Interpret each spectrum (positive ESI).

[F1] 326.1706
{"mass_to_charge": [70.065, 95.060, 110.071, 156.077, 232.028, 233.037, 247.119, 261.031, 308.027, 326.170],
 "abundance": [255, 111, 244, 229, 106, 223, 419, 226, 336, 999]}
Tentative composition C15H24N3O5+. A better scan would help confirm this. Elutes at 91 s.

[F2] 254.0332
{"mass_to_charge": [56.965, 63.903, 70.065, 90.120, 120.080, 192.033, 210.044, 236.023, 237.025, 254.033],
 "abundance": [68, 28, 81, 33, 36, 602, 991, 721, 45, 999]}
Reads as calcium adduct ion (CaC9H12NO5+). Elutes at 93 s.

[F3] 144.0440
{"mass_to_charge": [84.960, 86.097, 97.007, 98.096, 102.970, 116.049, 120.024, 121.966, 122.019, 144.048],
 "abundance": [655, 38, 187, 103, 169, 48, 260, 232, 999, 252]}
Tentative composition C9H6NO+. A better scan would help confirm this. Much of the strong signal is not assigned to this ion. Elutes at 95 s.

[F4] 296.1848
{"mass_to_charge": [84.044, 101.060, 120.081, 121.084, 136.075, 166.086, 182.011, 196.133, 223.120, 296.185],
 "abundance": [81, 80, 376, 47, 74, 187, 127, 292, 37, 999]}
Tentative composition C16H26NO4+. A better scan would help confirm this. Elutes at 97 s.
Assigned peaks: m/z 84.044 C4H6NO+ | m/z 101.060 C5H9O2+ | m/z 120.081 C8H10N+ | m/z 136.075 C8H10NO+ | m/z 166.086 C9H12NO2+ | m/z 196.133 C11H18NO2+ | m/z 296.185 precursor

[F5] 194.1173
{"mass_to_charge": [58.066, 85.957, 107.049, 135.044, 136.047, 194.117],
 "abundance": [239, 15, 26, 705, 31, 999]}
Tentatively (4-carboxyphenyl)methyl-trimethylazanium, C[N+](C)(C)Cc1ccc(C(=O)O)cc1 or a related isomer (C11H16NO2, [M]+). Elutes at 98 s.
Candidates for C11H16NO2 [M]+, with the chance of each: (4-carboxyphenyl)methyl-trimethylazanium, C[N+](C)(C)Cc1ccc(C(=O)O)cc1: 0.50 | (3-carboxyphenyl)methyl-trimethylazanium, C[N+](C)(C)Cc1cccc(C(=O)O)c1: 0.06 | not listed: 0.44
Assigned peaks: m/z 58.066 C3H8N+ | m/z 135.044 C8H7O2+ (C3H9N lost) | m/z 194.117 precursor

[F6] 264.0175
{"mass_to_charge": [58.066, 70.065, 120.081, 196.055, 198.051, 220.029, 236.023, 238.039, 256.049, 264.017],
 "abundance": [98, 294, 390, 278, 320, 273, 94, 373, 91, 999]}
Mass differences fit CO to 236.023, CO2 to 220.029. Fragments with one fitting formula: 70.065 C4H8N+, 58.066 C3H8N+. Possible markers: 70.065 (proline immonium). Elutes at 98 s.

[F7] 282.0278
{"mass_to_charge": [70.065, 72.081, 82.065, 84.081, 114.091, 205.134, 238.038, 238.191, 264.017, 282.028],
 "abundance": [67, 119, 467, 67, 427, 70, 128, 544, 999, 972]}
Mass differences fit H2O to 264.017, CO2 to 238.038. Fragments with one fitting formula: 114.091 C6H12NO+, 84.081 C5H10N+, 82.065 C5H8N+, 72.081 C4H10N+, 70.065 C4H8N+. Elutes at 99 s.

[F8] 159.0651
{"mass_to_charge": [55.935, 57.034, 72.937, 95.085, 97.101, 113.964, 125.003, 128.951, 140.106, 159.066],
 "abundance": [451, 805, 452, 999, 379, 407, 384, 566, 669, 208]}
Ion C7H11O4+, likely [M+H]+ of C7H10O4; structure open. Elutes at 100 s.

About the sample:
Species: Mus musculus
MS platform: Q Exactive
This injection: method: C18 reverse phase, positive mode, Q Exactive; time: necropsy; material: stool; strain: C57BL/6N; treatment: MV; sleep: sleep deprivation; extract: methanol-water (1:1); latitude and longitude as deposited: 42.06 N, 87.67 W
Study: ONR Primary - Stool
